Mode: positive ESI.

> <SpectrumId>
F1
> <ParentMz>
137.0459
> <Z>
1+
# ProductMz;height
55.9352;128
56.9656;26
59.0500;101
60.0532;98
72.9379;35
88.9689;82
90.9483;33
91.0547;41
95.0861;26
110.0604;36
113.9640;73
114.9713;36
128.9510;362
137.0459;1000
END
Tentative composition C5H5N4O+. This scan alone may not settle the call. Eluted at 39 s.

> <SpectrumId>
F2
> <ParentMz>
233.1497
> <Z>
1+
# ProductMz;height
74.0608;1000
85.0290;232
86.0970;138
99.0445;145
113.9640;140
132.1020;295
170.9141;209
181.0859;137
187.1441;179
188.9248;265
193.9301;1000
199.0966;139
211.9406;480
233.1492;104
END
Ion C10H21N2O4+, likely [M+H]+ of C10H20N2O4; structure open. Much of the strong signal is not assigned to this ion. Eluted at 39 s.

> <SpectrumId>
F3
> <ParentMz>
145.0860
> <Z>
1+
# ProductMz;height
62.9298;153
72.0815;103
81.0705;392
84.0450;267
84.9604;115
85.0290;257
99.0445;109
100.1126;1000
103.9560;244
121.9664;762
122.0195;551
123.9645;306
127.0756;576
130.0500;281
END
Ion C7H13O3+, likely [M+H]+ of C7H12O3; structure open. Much of the strong signal is not assigned to this ion. Eluted at 40 s.

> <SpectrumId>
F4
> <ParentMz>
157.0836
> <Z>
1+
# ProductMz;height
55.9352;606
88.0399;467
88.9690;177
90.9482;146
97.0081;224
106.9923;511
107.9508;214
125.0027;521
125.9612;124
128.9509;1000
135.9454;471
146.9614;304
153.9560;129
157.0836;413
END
Ion formula C6H14NaO3+; adduct and structure open. This ion alone may not settle the call. Much of the strong signal is not assigned to this ion. Eluted at 40 s.

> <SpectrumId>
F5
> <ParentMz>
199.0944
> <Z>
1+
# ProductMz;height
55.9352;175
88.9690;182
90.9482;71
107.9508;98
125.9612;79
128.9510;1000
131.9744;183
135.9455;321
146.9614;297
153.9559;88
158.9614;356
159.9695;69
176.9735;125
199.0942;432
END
Tentative composition C8H16NaO4+. This ion alone may not settle the call. Much of the strong signal is not assigned to this ion. Eluted at 42 s.

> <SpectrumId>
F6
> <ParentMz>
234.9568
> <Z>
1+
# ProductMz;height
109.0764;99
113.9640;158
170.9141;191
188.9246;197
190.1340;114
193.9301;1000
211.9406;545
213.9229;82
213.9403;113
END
Reads as inorganic or metal-containing ion. Confidence 0.80. Eluted at 42 s.

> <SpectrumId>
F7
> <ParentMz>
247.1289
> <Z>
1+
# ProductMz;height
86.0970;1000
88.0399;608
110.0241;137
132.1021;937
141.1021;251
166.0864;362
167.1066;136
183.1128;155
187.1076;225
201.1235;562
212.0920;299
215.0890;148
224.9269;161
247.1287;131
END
Ion C10H19N2O5+, likely [M+H]+ of C10H18N2O5; structure open. Class: Carboxylic acids and derivatives. Confidence 0.98. Eluted at 43 s.
Possible structures for C10H18N2O5 [M+H]+ (probability): 0.30 aspartylleucine, CC(C)CC(NC(=O)C(N)CC(=O)O)C(=O)O; 0.23 Asp-Ile, CCC(C)C(NC(=O)C(N)CC(=O)O)C(=O)O; 0.47 none of these
Fragment ions: m/z 247.1287 precursor; m/z 212.0920 C10H14NO4+; m/z 201.1235 C9H17N2O3+; m/z 187.1076 C8H15N2O3+; m/z 183.1128 C9H15N2O2+; m/z 166.0864 C9H12NO2+; m/z 141.1021 C7H13N2O+; m/z 132.1021 C6H14NO2+; m/z 110.0241 C5H4NO2+; m/z 88.0399 C3H6NO2+; m/z 86.0970 C5H12N+

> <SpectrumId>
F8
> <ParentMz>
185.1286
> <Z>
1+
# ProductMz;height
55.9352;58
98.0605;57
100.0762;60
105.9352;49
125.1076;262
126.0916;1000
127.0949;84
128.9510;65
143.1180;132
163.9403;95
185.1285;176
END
Ion C9H17N2O2+, likely [M+H]+ of C9H16N2O2; structure open. Confidence 0.78. Eluted at 44 s.
Possible structures for C9H16N2O2 [M+H]+ (probability): 0.27 N-[3-(2-oxopyrrolidin-1-yl)propyl]acetamide, CC(=O)NCCCN1CCCC1=O; 0.73 none of these
Fragment ions: m/z 185.1285 precursor; m/z 143.1180 C7H15N2O+; m/z 126.0916 C7H12NO+; m/z 125.1076 C7H13N2+; m/z 100.0762 C5H10NO+; m/z 98.0605 C5H8NO+

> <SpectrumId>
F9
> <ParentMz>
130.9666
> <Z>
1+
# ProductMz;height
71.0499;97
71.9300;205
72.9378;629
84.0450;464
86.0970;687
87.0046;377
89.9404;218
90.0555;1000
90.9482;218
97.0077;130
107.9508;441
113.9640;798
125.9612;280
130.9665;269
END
Reads as iron adduct ion (FeC2H5NO2+). Confidence 0.97. Eluted at 44 s.

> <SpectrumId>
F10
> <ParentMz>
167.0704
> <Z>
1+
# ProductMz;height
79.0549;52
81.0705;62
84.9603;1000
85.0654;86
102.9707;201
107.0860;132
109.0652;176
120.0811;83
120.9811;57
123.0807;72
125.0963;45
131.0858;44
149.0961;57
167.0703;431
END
Ion C9H11O3+, likely [M+H]+ of C9H10O3; structure open. Much of the strong signal is not assigned to this ion. Eluted at 44 s.

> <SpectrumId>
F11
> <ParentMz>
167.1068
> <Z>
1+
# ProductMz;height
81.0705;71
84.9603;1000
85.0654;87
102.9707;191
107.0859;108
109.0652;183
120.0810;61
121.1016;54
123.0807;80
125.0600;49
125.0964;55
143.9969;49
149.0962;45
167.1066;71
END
Ion C10H15O2+, likely [M+H]+ of C10H14O2; structure open. Much of the strong signal is not assigned to this ion. Eluted at 45 s.

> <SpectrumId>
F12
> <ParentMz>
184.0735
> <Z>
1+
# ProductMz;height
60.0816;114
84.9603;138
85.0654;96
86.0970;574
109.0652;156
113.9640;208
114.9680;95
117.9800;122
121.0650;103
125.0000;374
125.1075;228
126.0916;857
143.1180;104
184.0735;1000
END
Ion formula C5H15NO4P+; adduct and structure open. Eluted at 46 s.

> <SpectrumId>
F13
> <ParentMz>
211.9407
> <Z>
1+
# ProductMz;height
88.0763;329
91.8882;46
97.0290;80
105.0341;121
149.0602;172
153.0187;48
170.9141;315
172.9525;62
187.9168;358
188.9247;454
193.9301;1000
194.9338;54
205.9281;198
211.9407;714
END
Reads as inorganic or metal-containing ion. Confidence 0.80. Eluted at 46 s.

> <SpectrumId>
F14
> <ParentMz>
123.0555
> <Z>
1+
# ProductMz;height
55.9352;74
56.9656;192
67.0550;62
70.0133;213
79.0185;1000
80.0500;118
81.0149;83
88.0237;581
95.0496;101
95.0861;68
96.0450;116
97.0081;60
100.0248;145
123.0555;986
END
Likely Nicotinamide, NC(=O)c1cccnc1 (C6H6N2O, [M+H]+). Confidence 0.86. Eluted at 47 s.
Possible structures for C6H6N2O [M+H]+ (probability): 0.86 Nicotinamide, NC(=O)c1cccnc1; 0.14 none of these
Fragment ions: m/z 123.0555 precursor; m/z 96.0450 C5H6NO+; m/z 80.0500 C5H6N+; m/z 79.0185 C5H3O+; m/z 67.0550 C5H7+

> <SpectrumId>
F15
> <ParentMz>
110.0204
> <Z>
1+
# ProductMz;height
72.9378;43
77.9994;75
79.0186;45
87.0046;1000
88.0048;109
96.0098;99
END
Reads as magnesium adduct ion (MgC2H4N3O+). This scan alone may not settle the call. Confidence 0.89. Eluted at 47 s.

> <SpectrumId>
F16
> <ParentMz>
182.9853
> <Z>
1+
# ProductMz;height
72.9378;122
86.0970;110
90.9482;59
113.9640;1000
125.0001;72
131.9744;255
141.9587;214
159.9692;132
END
Reads as inorganic or metal-containing ion. Confidence 0.80. Eluted at 47 s.

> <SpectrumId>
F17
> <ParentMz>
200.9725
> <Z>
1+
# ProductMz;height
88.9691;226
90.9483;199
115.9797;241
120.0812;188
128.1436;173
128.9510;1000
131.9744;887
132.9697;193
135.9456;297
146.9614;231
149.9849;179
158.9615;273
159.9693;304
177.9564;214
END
Reads as iron adduct ion (FeC5H7NO4+). Confidence 0.97. Eluted at 48 s.

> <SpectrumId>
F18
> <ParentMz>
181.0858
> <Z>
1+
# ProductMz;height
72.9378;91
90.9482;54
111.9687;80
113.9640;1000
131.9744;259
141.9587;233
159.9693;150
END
Tentative composition C10H13O3+. Much of the strong signal is not assigned to this ion. Eluted at 48 s.

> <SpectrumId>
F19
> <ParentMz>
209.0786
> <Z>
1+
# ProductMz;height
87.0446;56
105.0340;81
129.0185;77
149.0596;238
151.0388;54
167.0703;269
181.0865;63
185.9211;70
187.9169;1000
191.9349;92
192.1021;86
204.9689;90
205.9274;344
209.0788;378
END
Ion formula C9H14NaO4+; adduct and structure open. This ion alone may not settle the call. Much of the strong signal is not assigned to this ion. Eluted at 52 s.

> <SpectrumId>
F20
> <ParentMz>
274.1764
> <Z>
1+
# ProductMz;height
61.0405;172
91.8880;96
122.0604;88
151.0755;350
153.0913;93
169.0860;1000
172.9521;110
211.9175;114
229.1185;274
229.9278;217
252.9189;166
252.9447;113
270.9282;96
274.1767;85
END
Ion C12H24N3O4+, likely [M+H]+ of C12H23N3O4; structure open. This scan alone may not settle the call. Confidence 0.93. Eluted at 53 s.
Possible structures for C12H23N3O4 [M+H]+ (probability): 0.41 Gly-Val-Val, CC(C)C(NC(=O)C(NC(=O)CN)C(C)C)C(=O)O; 0.04 Val-Gly-Val, CC(C)C(N)C(=O)NCC(=O)NC(C(=O)O)C(C)C; 0.55 none of these
Fragment ions: m/z 274.1767 precursor; m/z 229.1185 C10H17N2O4+; m/z 169.0860 C9H13O3+; m/z 153.0913 C9H13O2+; m/z 151.0755 C9H11O2+; m/z 122.0604 C7H8NO+

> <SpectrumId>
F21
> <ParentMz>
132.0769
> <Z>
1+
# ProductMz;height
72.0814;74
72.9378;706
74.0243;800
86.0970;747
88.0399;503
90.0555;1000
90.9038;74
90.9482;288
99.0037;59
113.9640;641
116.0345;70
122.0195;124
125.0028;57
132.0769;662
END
Likely Creatine, CN(CC(=O)O)C(=N)N (C4H9N3O2, [M+H]+). Eluted at 54 s.

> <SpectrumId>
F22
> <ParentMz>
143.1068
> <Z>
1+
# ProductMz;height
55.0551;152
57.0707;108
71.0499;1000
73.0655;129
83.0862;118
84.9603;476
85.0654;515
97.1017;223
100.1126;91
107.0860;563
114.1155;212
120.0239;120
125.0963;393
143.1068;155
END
Ion C8H15O2+, likely [M+H]+ of C8H14O2; structure open. Confidence 0.87. Eluted at 54 s.
Fragment ions: m/z 143.1068 precursor; m/z 125.0963 C8H13O+; m/z 107.0860 C8H11+; m/z 97.1017 C7H13+; m/z 85.0654 C5H9O+; m/z 83.0862 C6H11+; m/z 73.0655 C4H9O+; m/z 71.0499 C4H7O+; m/z 57.0707 C4H9+; m/z 55.0551 C4H7+

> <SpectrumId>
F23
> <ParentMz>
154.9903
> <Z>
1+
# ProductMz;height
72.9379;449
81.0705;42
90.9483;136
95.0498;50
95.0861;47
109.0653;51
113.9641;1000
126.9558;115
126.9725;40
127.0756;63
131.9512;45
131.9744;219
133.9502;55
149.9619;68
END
Reads as inorganic or metal-containing ion. Confidence 0.80. Eluted at 54 s.

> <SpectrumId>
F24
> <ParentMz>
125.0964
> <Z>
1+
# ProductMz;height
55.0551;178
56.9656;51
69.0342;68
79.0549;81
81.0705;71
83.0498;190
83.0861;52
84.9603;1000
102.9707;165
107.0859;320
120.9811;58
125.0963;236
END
Ion C8H13O+, likely [M+H]+ of C8H12O; structure open. Much of the strong signal is not assigned to this ion. Eluted at 55 s.

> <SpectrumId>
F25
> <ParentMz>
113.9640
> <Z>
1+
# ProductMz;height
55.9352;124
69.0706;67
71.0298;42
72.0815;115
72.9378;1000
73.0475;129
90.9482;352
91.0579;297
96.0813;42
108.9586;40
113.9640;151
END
Reads as iron adduct ion (FeC2H4NO+). Confidence 0.97. Eluted at 57 s.

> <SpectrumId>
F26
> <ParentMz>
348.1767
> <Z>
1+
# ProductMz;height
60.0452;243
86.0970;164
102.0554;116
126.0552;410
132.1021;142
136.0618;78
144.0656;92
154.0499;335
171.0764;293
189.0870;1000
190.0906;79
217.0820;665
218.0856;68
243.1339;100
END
[M+H]+ of C14H25N3O7; a weak lead is Ser-Glu-Ile, CCC(C)C(NC(=O)C(CCC(=O)O)NC(=O)C(N)CO)C(=O)O or something close to it. Confidence 0.52. Eluted at 58 s.
Possible structures for C14H25N3O7 [M+H]+ (probability): 0.24 Ser-Glu-Leu, CC(C)CC(NC(=O)C(CCC(=O)O)NC(=O)C(N)CO)C(=O)O; 0.07 Ser-Glu-Ile, CCC(C)C(NC(=O)C(CCC(=O)O)NC(=O)C(N)CO)C(=O)O; 0.69 none of these
Fragment ions: m/z 243.1339 C11H19N2O4+; m/z 217.0820 C8H13N2O5+; m/z 189.0870 C7H13N2O4+; m/z 171.0764 C7H11N2O3+; m/z 154.0499 C7H8NO3+; m/z 144.0656 C6H10NO3+; m/z 136.0618 C4H10NO4+; m/z 132.1021 C6H14NO2+; m/z 126.0552 C6H8NO2+; m/z 102.0554 C4H8NO2+; m/z 86.0970 C5H12N+; m/z 60.0452 C2H6NO+

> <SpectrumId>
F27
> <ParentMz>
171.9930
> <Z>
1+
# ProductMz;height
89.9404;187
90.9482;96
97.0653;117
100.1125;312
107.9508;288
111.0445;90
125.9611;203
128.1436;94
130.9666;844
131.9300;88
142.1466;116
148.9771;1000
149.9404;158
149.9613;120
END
Reads as inorganic or metal-containing ion. Confidence 0.80. Eluted at 58 s.

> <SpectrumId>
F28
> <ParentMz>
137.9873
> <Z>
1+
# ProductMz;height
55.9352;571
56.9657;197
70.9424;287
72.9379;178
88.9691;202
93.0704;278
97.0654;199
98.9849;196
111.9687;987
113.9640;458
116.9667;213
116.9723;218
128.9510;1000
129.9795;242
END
Reads as inorganic or metal-containing ion. Confidence 0.80. Eluted at 59 s.

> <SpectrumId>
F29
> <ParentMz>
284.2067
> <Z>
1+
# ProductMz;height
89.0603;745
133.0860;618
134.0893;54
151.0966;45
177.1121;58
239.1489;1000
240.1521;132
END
[M+NH4]+ of C12H26O6; best candidate, uncertain: 3,6,9,12,15-Pentaoxaheptadecan-1-ol, CCOCCOCCOCCOCCOCCO. Class: Organooxygen compounds. Confidence 0.55. Eluted at 59 s.
Possible structures for C12H26O6 [M+NH4]+ (probability): 0.55 3,6,9,12,15-Pentaoxaheptadecan-1-ol, CCOCCOCCOCCOCCOCCO; 0.45 none of these
Fragment ions: m/z 239.1489 C10H23O6+; m/z 151.0966 C6H15O4+; m/z 133.0860 C6H13O3+; m/z 89.0603 C4H9O2+

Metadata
Organism: Homo sapiens
Acquired on: Q Exactive
Study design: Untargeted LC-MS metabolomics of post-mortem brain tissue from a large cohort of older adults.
Material: brain tissue
Data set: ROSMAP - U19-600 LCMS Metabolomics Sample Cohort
